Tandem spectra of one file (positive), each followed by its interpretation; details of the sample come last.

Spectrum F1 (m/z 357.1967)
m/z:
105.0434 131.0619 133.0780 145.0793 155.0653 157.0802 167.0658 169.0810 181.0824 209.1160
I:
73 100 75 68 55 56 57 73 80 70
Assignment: Not annotated. Eluted at 4.6 min.

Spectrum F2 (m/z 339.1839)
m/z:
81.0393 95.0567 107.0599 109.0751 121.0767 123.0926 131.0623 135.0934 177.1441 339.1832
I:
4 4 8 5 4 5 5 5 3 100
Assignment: By mass alone: 107.0599 C6H7N2+. Eluted at 4.5 min.

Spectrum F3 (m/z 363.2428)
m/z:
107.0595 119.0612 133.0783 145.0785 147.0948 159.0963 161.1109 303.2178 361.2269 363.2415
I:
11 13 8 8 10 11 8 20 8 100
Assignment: Unassigned. Eluted at 4.6 min.

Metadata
Organism: Sarcophyton glaucum
Instrument: maXis
Preparation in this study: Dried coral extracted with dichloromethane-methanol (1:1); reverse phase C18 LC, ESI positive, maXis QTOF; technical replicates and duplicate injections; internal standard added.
Extract: dichloromethane-methanol (1:1)
Method: C18 reverse phase, ESI positive, maXis
Strain: S. glaucum clade F
Material: soft coral crude extract
Latitude and longitude as deposited: 7.70 N, 134.56 E
Study: Sarcophyton coral samples from Palau
